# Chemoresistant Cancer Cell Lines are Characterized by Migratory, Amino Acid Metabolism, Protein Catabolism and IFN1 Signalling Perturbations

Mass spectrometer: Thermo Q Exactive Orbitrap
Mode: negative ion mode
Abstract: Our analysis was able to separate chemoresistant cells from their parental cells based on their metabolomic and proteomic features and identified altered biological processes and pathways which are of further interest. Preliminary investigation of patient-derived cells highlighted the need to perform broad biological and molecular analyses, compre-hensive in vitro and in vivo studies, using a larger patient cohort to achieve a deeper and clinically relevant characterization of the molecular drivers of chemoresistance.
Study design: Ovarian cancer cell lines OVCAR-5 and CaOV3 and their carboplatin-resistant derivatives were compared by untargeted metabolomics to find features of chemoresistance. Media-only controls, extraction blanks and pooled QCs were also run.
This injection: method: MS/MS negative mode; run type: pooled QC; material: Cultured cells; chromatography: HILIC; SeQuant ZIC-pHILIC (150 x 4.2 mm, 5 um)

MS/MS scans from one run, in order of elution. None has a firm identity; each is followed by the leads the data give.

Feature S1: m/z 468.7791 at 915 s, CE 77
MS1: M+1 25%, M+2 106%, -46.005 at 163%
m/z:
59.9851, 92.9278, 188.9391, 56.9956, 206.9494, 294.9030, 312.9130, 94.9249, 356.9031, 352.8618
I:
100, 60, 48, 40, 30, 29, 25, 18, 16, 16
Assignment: Likely inorganic or metal-containing ion. (p = 0.80)

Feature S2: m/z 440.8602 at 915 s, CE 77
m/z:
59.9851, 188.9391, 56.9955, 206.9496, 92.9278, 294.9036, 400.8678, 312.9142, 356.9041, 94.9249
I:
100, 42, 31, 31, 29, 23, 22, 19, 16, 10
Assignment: Likely inorganic or metal-containing ion. (p = 0.80) The spectrum may be mixed.

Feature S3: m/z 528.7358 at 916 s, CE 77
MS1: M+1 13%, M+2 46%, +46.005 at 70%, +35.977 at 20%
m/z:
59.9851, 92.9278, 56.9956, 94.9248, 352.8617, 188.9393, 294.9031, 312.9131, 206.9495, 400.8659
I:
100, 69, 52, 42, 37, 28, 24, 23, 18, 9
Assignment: Likely inorganic or metal-containing ion. (p = 0.80)

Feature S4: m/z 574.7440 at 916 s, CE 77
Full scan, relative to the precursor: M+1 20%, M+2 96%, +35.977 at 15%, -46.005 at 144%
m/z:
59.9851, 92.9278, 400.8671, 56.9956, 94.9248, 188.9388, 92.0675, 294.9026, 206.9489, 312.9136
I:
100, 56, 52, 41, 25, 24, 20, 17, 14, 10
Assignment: Likely inorganic or metal-containing ion. (p = 0.80)

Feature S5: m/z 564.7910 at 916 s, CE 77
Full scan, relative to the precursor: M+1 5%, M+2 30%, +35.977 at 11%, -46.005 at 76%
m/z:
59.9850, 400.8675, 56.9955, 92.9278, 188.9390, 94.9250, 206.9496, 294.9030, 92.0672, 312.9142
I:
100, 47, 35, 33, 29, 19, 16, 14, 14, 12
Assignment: Likely inorganic or metal-containing ion. (p = 0.80)

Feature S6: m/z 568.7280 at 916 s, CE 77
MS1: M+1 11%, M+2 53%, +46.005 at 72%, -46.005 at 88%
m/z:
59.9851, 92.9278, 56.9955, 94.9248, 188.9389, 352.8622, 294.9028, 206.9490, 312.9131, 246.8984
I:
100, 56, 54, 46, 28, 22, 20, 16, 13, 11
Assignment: Likely inorganic or metal-containing ion. (p = 0.65)

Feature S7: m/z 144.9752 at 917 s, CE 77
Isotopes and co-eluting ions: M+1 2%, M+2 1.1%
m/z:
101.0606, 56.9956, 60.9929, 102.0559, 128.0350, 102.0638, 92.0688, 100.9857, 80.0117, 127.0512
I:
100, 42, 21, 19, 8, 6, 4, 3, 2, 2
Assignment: No annotation.

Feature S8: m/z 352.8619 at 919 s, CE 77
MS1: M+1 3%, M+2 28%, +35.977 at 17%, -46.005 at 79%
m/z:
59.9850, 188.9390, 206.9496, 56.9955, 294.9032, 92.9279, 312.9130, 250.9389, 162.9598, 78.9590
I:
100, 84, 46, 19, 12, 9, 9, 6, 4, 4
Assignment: Likely inorganic or metal-containing ion. (p = 0.80)

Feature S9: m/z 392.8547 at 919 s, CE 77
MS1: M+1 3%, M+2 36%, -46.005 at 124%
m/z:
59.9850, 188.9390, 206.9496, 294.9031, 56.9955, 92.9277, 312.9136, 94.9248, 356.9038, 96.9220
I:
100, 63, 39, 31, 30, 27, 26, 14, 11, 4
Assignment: Likely inorganic or metal-containing ion. (p = 0.80)

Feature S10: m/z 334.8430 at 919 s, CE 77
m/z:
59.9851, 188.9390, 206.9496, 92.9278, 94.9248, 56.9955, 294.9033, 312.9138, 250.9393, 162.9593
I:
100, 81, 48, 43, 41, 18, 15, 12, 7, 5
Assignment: Likely inorganic or metal-containing ion. (p = 0.80) The spectrum may be mixed.

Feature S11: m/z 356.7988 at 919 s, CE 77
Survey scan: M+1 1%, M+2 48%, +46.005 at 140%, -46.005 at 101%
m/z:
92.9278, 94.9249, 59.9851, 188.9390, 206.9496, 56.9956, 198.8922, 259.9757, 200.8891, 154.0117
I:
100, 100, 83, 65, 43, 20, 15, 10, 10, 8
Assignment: Likely inorganic or metal-containing ion. (p = 0.65)

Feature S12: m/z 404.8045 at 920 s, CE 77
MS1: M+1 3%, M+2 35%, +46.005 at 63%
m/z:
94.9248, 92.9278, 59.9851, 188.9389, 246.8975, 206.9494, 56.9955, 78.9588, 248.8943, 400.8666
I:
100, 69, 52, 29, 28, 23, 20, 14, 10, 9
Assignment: Likely inorganic or metal-containing ion. (p = 0.80)

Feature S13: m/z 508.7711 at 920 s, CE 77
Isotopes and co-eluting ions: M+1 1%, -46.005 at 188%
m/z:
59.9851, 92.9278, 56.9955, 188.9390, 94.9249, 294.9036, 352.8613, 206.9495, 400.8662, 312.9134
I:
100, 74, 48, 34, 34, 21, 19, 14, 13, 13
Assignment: Likely inorganic or metal-containing ion. (p = 0.80)

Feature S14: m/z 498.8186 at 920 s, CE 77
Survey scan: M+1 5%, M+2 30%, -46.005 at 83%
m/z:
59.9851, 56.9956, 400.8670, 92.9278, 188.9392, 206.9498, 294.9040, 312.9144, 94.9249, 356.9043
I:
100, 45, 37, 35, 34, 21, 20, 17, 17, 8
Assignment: Likely inorganic or metal-containing ion. (p = 0.80)

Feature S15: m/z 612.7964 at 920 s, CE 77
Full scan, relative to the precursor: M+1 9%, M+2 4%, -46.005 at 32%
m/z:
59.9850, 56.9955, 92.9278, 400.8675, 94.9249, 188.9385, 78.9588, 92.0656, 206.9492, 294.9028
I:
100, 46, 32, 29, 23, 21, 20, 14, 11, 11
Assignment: Likely inorganic or metal-containing ion. (p = 0.80)
